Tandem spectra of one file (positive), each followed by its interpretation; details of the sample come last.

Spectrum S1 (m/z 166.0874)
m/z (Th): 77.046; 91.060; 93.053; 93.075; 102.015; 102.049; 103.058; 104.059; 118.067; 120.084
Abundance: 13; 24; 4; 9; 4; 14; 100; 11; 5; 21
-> Ion formula probably C9H12NO2+. Some main peaks are unassigned, so the spectrum may be mixed. It comes off at 61 s.

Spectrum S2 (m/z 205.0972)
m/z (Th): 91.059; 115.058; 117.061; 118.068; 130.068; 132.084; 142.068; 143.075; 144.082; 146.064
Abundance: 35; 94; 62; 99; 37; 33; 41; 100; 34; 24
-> Ion formula probably C11H13N2O2+. This scan alone may not settle the call. Some main peaks are unassigned, so the spectrum may be mixed. It comes off at 139 s.

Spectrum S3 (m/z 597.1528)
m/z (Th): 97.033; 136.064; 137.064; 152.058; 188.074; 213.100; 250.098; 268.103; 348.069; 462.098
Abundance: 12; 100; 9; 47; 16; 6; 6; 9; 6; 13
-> Ion formula probably C20H26N10O10P+. Likely class: Purine nucleotides. It comes off at 139 s.
Ranked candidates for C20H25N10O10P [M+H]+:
Nc1ncnc2c1ncn2C1OC(COP(=O)(O)OC2C(CO)OC(n3cnc4c(N)ncnc43)C2O)C(O)C1O 0.22
Nc1ncnc2c1ncn2C1OC(COP(=O)(O)OC2C(O)C(CO)OC2n2cnc3c(N)ncnc32)C(O)C1O 0.08
Nc1ncnc2c1ncn2C1OC(CO)C(OP(=O)(O)OC2C(CO)OC(n3cnc4c(N)ncnc43)C2O)C1O 0.03
not listed 0.67

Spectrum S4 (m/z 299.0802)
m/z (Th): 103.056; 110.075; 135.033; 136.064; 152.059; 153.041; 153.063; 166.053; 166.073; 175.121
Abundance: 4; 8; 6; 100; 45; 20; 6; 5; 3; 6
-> Tentative formulas, best first: C11H15N4O4S+, score 0.11. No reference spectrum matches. It comes off at 140 s.

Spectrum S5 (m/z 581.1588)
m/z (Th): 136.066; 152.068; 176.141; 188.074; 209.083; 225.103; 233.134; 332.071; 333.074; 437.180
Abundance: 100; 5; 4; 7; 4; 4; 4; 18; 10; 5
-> Likely formula C20H25N10O9P ([M+H]+, ion C20H26N10O9P+). This scan alone may not settle the call. It comes off at 142 s.
Ranked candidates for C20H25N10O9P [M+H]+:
Nc1nc2c(ncn2C2CC(O)C(COP(=O)(O)OC3CC(n4cnc5c(N)ncnc54)OC3CO)O2)c(=O)[nH]1 0.17
Nc1nc2c(ncn2C2CC(OP(=O)(O)OCC3OC(n4cnc5c(N)ncnc54)CC3O)C(CO)O2)c(=O)[nH]1 0.09
Nc1nc2c(ncn2C2CC(O)C(COP(=O)(O)OCC3OC(n4cnc5c(N)ncnc54)CC3O)O2)c(=O)[nH]1 0.04
Nc1nc2c(ncn2C2OC(CO)CC2OP(=O)(O)OCC2OC(n3cnc4c(N)ncnc43)CC2O)c(=O)[nH]1 0.03
Nc1nc2c(ncn2C2OC(COP(=O)(O)OC3CC(n4cnc5c(N)ncnc54)OC3CO)CC2O)c(=O)[nH]1 0.03
not listed 0.64

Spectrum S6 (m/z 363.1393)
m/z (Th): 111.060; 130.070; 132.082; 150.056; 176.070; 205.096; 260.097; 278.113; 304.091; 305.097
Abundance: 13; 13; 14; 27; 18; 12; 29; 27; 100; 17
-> No confident formula. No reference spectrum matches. It comes off at 144 s.

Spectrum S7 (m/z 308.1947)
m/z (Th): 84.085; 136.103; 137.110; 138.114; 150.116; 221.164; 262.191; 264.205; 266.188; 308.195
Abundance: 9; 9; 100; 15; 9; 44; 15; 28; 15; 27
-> Ion formula probably C16H26N3O3+. This scan alone may not settle the call. It comes off at 147 s.

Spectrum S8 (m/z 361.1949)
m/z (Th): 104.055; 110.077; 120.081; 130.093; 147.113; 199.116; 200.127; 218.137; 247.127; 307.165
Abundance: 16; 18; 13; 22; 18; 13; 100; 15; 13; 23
annotation: -; -; C8H10N+; -; C6H15N2O2+; -; C10H18NO3+; -; -; C16H23N2O4+ (loss of 3 H2O)
-> Ion formula probably C16H29N2O7+. This scan alone may not settle the call. It comes off at 159 s.

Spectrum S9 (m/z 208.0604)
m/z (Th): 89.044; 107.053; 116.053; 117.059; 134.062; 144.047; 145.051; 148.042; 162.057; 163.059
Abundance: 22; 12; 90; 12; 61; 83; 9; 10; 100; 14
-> Composition C10H10NO4+; not identified further. This scan alone may not settle the call. Some main peaks are unassigned, so the spectrum may be mixed. It comes off at 167 s.

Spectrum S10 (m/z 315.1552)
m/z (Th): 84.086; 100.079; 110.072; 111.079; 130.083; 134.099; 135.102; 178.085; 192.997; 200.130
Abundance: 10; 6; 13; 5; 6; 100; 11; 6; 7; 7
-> Ion formula probably C19H23O4+. This spectrum alone may not be enough to confirm it. Some main peaks are unassigned, so the spectrum may be mixed. It comes off at 167 s.

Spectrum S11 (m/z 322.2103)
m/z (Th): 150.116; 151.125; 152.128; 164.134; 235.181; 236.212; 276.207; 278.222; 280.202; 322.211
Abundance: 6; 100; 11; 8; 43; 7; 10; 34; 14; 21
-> Neutral losses: C2H2O to 280.202, CO2 to 278.222, CH2O2 to 276.207. No confident formula. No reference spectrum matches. It comes off at 168 s.

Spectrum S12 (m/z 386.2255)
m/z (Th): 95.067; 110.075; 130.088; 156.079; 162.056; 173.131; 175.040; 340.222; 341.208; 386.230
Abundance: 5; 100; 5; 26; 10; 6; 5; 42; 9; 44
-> Ion formula probably C18H32N3O6+. It comes off at 168 s.

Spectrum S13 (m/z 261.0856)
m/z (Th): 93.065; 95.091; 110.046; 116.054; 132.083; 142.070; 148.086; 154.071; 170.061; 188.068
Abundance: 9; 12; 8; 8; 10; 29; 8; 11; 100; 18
annotation: -; -; -; -; -; -; -; -; C11H8NO+ (loss of C2H5NO3); -
-> Ion formula probably C13H13N2O4+. It comes off at 169 s.
Ranked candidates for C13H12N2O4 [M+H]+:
O=C(O)C1Cc2c([nH]c3ccccc23)C(C(=O)O)N1 0.15
not listed 0.85

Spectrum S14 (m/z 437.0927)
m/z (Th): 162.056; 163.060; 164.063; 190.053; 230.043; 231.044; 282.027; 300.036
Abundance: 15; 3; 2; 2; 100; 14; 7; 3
annotation: C9H8NO2+; -; -; -; C10H9NNaO4+; -; -; -
-> Ion formula probably C20H18N2NaO8+. It comes off at 171 s.

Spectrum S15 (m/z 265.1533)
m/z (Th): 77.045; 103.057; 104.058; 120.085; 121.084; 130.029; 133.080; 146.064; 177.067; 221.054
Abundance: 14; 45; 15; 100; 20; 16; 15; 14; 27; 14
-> Likely formula C14H20N2O3 ([M+H]+, ion C14H21N2O3+). Some main peaks are unassigned, so the spectrum may be mixed. It comes off at 174 s.

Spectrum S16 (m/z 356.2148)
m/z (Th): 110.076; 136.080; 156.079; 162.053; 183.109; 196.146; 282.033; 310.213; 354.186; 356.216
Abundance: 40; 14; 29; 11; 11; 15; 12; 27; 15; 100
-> Ion formula probably C17H30N3O5+. This scan alone may not settle the call. It comes off at 174 s.

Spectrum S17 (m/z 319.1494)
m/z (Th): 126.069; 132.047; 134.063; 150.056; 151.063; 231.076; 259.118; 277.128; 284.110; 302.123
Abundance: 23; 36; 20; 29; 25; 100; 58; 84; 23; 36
annotation: -; -; -; C8H8NO2+; C8H9NO2+•; C12H11N2O3+ (loss of C2H8N4); C13H15N4O2+ (loss of CH4N2O); C13H17N4O3+ (loss of CH2N2); -; C14H16N5O3+ (loss of NH3)
-> Likely formula C14H18N6O3 ([M+H]+, ion C14H19N6O3+). This scan alone may not settle the call. It comes off at 175 s.

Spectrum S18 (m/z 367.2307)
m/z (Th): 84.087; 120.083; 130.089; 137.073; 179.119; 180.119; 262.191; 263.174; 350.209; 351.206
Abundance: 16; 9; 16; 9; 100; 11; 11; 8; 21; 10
annotation: -; -; -; -; C10H15N2O+; -; C15H24N3O+; C15H23N2O2+; C18H28N3O4+ (loss of NH3); C17H27N4O4+ (loss of CH4)
-> Likely formula C18H30N4O4 ([M+H]+, ion C18H31N4O4+). This scan alone may not settle the call. It comes off at 176 s.

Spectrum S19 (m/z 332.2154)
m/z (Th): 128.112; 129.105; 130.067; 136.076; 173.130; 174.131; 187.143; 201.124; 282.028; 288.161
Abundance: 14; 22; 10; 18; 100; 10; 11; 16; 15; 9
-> Composition C15H30N3O5+; not identified further. This scan alone may not settle the call. Some main peaks are unassigned, so the spectrum may be mixed. It comes off at 176 s.

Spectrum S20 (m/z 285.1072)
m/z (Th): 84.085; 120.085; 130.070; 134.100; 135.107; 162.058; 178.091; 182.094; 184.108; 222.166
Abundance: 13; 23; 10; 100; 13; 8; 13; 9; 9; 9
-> Tentative formulas, best first: C13H21N2OS2+, score 0.08. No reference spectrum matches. It comes off at 176 s.

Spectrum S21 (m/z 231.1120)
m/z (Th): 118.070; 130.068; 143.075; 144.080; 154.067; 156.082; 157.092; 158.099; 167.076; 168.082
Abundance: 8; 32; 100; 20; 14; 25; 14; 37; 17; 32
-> Composition C13H15N2O2+; not identified further. This scan alone may not settle the call. Some main peaks are unassigned, so the spectrum may be mixed. It comes off at 176 s.

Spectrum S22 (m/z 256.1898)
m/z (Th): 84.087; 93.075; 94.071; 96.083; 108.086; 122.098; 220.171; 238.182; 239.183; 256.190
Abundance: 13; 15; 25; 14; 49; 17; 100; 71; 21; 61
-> Likely formula C14H25NO3 ([M+H]+, ion C14H26NO3+). It comes off at 178 s.

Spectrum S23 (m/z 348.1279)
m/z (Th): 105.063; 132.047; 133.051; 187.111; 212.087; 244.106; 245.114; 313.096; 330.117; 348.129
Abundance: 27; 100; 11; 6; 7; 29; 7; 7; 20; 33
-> Ion formula probably C15H18N5O5+. Another ion of the same compound would help confirm this. Some main peaks are unassigned, so the spectrum may be mixed. It comes off at 181 s.

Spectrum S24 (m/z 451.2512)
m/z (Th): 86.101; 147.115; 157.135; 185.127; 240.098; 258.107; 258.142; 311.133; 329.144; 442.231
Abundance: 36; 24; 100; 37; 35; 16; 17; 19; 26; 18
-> No confident formula. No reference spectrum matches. It comes off at 182 s.

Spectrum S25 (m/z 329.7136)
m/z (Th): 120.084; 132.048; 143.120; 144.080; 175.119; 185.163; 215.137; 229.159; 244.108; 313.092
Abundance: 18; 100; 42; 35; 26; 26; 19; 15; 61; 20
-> No confident formula. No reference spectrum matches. It comes off at 182 s.

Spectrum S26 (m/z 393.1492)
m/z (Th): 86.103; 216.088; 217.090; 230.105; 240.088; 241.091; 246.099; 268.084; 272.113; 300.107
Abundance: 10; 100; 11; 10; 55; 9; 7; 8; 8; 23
annotation: -; -; -; C11H12N5O+; -; -; -; -; -; C11H16N4O6+•
-> [M+H]+ of C16H20N6O6; best candidate, uncertain: COC(=O)NC(C(=O)OC)C(O)Cc1c(C)nc2n(C)c3nc[nH]c3c(=O)n12. It comes off at 185 s.
Ranked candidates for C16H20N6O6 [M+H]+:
COC(=O)NC(C(=O)OC)C(O)Cc1c(C)nc2n(C)c3nc[nH]c3c(=O)n12 0.62
COC(=O)NC(CC(O)c1c(C)nc2n(C)c3nc[nH]c3c(=O)n12)C(=O)OC (in silico) 0.03
not listed 0.35

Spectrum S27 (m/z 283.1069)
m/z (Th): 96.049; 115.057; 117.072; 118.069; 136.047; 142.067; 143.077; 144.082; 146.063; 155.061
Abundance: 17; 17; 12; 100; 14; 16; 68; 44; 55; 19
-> Ion formula probably C16H15N2O3+. Some main peaks are unassigned, so the spectrum may be mixed. It comes off at 186 s.

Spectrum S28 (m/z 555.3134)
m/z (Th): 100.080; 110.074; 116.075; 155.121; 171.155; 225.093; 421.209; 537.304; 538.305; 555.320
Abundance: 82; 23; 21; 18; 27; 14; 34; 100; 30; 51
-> Neutral losses: H2O to 537.304. No confident formula. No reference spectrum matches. It comes off at 187 s.

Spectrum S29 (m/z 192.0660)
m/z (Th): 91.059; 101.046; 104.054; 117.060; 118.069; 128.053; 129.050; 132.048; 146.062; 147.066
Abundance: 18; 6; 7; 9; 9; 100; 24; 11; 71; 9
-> [M+H]+ of C7H13NO3S; best candidate, uncertain: N-acetyl-dl-methionine, CSCCC(NC(C)=O)C(=O)O. It comes off at 189 s.

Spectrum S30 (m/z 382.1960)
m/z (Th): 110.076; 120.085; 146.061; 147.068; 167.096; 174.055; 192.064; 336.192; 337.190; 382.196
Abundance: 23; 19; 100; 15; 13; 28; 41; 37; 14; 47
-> Neutral losses: CH2O2 to 336.192. No confident formula. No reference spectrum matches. It comes off at 194 s.

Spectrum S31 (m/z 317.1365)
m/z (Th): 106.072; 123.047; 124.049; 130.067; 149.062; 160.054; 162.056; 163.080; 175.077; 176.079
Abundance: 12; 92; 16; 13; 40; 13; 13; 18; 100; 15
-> Ion formula probably C18H21O5+. This scan alone may not settle the call. Some main peaks are unassigned, so the spectrum may be mixed. It comes off at 195 s.

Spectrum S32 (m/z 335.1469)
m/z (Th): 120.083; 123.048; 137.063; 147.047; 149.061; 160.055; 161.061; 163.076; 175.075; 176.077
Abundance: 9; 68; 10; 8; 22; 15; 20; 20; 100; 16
annotation: -; -; -; -; C9H9O2+; -; C10H9O2+; C10H11O2+; C11H11O2+; -
-> Likely formula C18H22O6 ([M+H]+, ion C18H23O6+). This scan alone may not settle the call. It comes off at 195 s.

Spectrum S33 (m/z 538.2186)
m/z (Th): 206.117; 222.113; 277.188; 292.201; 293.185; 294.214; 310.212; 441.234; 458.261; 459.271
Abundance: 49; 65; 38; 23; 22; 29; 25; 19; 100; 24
annotation: C12H16NO2+; C12H16NO3+; -; C16H26N3O2+; C16H25N2O3+; -; C16H28N3O3+; -; -; -
-> Likely formula C25H35N3O8S ([M+H]+, ion C25H36N3O8S+). It comes off at 195 s.

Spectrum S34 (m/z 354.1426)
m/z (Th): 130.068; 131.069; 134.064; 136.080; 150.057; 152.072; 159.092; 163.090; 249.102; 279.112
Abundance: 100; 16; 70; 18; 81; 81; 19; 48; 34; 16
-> Ion formula probably C19H20N3O4+. This scan alone may not settle the call. Some main peaks are unassigned, so the spectrum may be mixed. It comes off at 196 s.

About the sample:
Organism or sample type: Mus musculus
MS platform: maXis 4G
Material: feces
Extract: methanol-water (7:3)
Treatment: taurocholic acid gavage
Dataset: Bile acids gavage experiment
